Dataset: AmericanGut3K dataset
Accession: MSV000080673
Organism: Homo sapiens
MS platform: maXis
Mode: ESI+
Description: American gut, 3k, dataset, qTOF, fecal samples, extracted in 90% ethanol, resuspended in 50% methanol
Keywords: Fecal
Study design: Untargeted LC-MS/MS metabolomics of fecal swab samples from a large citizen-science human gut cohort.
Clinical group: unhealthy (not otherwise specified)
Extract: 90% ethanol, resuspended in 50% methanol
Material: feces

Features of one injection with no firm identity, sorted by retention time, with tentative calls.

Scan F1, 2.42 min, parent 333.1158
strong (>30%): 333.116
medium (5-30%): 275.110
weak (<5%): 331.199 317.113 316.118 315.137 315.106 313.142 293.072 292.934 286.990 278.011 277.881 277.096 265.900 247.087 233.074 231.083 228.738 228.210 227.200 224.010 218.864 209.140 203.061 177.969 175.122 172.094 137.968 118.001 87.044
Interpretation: Tentative composition C12H22NaO9+. (p = 0.56).
Peak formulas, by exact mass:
- 87.044 C4H7O2+
- 231.083 C8H16NaO6+ loss of C4H6O3
- 275.110 C10H20NaO7+ loss of C2H2O2
- 333.116 precursor

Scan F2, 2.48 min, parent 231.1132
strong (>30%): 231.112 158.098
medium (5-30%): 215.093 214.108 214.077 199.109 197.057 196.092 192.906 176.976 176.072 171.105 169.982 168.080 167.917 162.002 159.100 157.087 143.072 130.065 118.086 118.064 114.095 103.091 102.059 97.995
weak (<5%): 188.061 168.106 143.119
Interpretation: C13H15N2O2+; most likely C13H14N2O2 as [M+H]+. No structure assigned.

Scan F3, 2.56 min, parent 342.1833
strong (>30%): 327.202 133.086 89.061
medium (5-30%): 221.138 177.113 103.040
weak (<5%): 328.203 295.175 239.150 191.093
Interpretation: Likely magnesium adduct ion: MgC18H28N3S+. (p = 0.64)

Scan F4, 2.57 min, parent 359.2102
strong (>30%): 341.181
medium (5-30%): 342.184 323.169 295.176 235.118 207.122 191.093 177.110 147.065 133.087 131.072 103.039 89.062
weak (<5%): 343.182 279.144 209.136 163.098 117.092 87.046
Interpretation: Likely magnesium adduct ion: MgC17H35O4S+. (p = 0.81)

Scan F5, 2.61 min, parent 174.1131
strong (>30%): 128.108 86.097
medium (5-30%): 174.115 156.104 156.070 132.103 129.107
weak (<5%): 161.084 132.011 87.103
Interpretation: Tentative composition C8H16NO3+. This scan alone may not settle the call.

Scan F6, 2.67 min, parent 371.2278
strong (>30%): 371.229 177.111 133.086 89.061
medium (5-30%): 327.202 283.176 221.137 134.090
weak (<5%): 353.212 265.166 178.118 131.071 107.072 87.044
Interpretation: Ion formula C16H35O9+; adduct and structure open. (p = 0.99).
Peak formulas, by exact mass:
- 133.086 C6H13O3+
- 177.111 C8H17O4+ loss of C8H18O5
- 221.137 C10H21O5+ loss of C6H14O4
- 283.176 C12H27O7+ loss of C4H8O2
- 371.229 precursor

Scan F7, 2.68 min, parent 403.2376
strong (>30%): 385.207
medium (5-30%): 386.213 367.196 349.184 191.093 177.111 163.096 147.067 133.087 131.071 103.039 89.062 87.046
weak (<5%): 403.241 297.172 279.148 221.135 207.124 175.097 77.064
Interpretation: Likely magnesium adduct ion: MgC14H36N4O6Na+. (p = 0.73)

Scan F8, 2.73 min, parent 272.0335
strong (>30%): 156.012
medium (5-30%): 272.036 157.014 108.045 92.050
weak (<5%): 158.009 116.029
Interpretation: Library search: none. Formula candidates: C9H10N3O5S+ 0.25.

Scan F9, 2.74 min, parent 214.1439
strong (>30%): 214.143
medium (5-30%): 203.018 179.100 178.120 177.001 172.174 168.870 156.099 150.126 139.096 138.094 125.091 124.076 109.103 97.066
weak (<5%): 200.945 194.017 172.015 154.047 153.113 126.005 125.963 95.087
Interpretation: Ion formula C11H20NO3+; adduct and structure open. This scan alone may not settle the call.

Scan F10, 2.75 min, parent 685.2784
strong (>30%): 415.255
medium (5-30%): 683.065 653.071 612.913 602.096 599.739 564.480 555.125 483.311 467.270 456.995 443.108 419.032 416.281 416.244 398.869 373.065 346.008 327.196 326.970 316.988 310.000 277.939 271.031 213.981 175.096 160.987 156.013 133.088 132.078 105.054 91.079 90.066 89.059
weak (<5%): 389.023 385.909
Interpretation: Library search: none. No formula scored well. Low-mass fragments fit 105.054 C4H9O3+, 89.059 C4H9O2+. Commonly read as 89.059 (polyethylene glycol unit), though other structures fit.

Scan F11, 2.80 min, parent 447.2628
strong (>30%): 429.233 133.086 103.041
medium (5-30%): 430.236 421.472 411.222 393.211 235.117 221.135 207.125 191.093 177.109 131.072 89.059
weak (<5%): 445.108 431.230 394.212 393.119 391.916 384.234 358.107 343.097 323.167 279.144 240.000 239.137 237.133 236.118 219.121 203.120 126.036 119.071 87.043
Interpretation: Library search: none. No formula scored well. Low-mass fragments fit 133.086 C6H13O3+, 89.059 C4H9O2+. Commonly read as 133.086 (polyethylene glycol unit), 89.059 (polyethylene glycol unit), though other structures fit.

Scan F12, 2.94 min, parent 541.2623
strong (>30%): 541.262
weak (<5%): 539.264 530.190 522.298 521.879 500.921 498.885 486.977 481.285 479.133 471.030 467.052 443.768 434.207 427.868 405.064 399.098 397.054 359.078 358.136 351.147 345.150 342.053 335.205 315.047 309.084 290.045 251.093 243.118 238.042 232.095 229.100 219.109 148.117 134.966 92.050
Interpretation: Tentative composition C22H46KO12+. This scan alone may not settle the call.

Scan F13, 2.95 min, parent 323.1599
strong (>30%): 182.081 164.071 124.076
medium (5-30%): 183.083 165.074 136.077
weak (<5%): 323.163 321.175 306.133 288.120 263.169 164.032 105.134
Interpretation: Tentative composition C16H23N2O5+. This scan alone may not settle the call. (p = 0.81).
Peak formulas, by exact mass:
- 124.076 C7H10NO+ loss of C9H13NO4
- 182.081 C9H12NO3+ loss of C7H11NO2
- 323.163 precursor

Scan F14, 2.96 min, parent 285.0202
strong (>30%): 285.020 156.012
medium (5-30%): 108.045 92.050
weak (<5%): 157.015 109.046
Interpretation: Likely Sulfachloropyridazine, Nc1ccc(S(=O)(=O)Nc2ccc(Cl)nn2)cc1 or a close isomer (C10H9ClN4O2S, [M+H]+). Class: Benzene and substituted derivatives. This scan alone may not settle the call. (p = 0.86).
Ranked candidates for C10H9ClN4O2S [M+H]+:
- Sulfaclozine, Nc1ccc(S(=O)(=O)Nc2cncc(Cl)n2)cc1 0.30
- Sulfachloropyridazine, Nc1ccc(S(=O)(=O)Nc2ccc(Cl)nn2)cc1 0.26
- not listed 0.44
Peak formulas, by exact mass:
- 156.012 C6H6NO2S+ loss of C4H4ClN3
- 285.020 precursor

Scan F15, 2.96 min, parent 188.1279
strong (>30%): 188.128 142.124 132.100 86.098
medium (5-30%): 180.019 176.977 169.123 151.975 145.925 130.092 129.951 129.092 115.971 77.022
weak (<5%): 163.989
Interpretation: Ion formula C9H18NO3+; adduct and structure open. This scan alone may not settle the call.

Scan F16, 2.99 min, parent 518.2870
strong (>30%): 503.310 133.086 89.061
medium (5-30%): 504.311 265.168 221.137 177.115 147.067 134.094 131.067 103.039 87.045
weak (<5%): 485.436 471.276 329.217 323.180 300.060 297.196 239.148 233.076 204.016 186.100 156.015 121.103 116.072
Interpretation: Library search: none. No formula scored well. Low-mass fragments fit 133.086 C6H13O3+, 103.039 C4H7O3+. Commonly read as 133.086 (polyethylene glycol unit), though other structures fit.
